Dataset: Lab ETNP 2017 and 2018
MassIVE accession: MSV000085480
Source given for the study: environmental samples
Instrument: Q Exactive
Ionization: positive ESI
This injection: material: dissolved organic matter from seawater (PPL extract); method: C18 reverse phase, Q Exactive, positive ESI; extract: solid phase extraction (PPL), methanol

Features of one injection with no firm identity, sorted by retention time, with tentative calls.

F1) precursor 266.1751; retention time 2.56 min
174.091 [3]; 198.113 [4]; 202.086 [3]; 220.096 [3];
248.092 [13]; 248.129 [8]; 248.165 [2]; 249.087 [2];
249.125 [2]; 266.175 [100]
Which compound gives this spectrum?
The ion is C15H24NO3+.

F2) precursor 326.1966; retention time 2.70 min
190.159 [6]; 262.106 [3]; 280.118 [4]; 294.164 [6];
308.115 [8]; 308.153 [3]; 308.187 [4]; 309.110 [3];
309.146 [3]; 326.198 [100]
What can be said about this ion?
Likely metal adduct ion. (p = 0.54)

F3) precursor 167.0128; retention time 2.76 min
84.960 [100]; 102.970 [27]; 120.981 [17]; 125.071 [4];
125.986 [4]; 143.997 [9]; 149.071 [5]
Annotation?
Likely inorganic or metal-containing ion. (p = 0.80)

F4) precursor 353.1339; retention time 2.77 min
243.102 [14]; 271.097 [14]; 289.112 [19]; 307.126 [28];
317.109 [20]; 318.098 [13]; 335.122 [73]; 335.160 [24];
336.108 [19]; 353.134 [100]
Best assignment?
The ion is C16H21N2O7+. This scan alone may not settle the call.

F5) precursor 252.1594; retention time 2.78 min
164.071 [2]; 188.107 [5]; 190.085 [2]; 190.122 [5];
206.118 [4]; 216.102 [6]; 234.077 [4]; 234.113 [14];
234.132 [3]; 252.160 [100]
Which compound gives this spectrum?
Tentative composition C14H22NO3+.

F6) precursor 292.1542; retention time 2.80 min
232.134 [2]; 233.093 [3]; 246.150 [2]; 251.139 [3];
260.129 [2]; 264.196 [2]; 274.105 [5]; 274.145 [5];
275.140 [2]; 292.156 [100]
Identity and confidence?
Tentative composition C16H22NO4+.

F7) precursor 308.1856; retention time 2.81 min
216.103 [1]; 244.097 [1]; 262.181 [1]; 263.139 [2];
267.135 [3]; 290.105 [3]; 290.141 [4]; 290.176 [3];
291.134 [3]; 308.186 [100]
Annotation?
Tentative composition C17H26NO4+. This scan alone may not settle the call.

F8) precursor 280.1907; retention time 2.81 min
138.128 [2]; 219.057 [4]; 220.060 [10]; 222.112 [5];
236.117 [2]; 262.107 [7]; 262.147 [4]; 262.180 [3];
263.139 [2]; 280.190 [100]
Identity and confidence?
Tentative composition C16H26NO3+. This scan alone may not settle the call.

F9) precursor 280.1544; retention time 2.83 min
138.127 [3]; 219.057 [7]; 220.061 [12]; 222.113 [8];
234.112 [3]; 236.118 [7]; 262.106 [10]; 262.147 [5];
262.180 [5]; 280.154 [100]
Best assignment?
Tentative composition C15H22NO4+.

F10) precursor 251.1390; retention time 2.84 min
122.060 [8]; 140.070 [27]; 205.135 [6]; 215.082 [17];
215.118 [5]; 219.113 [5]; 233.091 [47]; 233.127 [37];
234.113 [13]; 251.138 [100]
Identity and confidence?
C13H19N2O3+; most likely C13H18N2O3 as [M+H]+. No structure assigned.

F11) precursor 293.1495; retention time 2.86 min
123.080 [2] <C8H11O+ loss of C7H10N2O3>; 167.082 [5] <C8H11N2O2+ loss of C7H10O2>; 231.113 [2] <C13H15N2O2+ loss of C2H6O2>; 247.107 [3] <C13H15N2O3+ loss of C2H6O>;
247.144 [7] <C14H19N2O2+ loss of CH2O2>; 265.154 [3] <C14H21N2O3+ loss of CO>; 275.103 [9]; 275.140 [16];
276.124 [3]; 293.151 [100] <C15H21N2O4+ precursor>
What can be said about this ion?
The ion is C15H21N2O4+. (p = 0.99)

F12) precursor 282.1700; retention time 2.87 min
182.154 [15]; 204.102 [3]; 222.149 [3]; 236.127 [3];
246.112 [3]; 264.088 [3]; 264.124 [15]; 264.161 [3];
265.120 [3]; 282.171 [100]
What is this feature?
C15H24NO4+; most likely C15H23NO4 as [M+H]+. No structure assigned.

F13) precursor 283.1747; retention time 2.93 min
89.060 [100] <C4H9O2+ (*CCOCCO)>; 107.070 [3]; 133.086 [46] <C6H13O3+ (*CCOCCOCCO)>; 177.112 [9] <C8H17O4+ (*CCOCCOCCOCCO)>;
192.102 [3]; 220.096 [3]; 265.120 [8]; 265.154 [3];
266.103 [4]; 283.171 [45]
Identity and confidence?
Likely Hexaethylene glycol, OCCOCCOCCOCCOCCOCCO (C12H26O7, [M+H]+). (p = 0.82).
Candidates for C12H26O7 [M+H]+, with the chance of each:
  0.82 Hexaethylene glycol, OCCOCCOCCOCCOCCOCCO
  0.18 something else

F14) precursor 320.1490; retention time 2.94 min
202.123 [7] <C13H16NO+ loss of C4H6O4>; 202.160 [3] <C14H20N+ loss of C3H2O5>; 230.154 [56] <C15H20NO+ loss of C2H2O4>; 240.139 [4] <C16H18NO+ loss of CH4O4>;
258.149 [22] <C16H20NO2+ loss of CH2O3>; 276.160 [9] <C16H22NO3+ loss of CO2>; 279.135 [3]; 302.115 [12] <C17H18O5+•>;
302.145 [3]; 320.150 [100] <C17H22NO5+ precursor>
What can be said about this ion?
C17H22NO5+; most likely C17H21NO5 as [M+H]+. No structure assigned. (p = 0.87)

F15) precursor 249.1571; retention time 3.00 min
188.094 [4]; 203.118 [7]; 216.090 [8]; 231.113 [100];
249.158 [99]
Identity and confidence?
Tentative composition C12H22N2NaO2+. This ion alone may not settle the call.
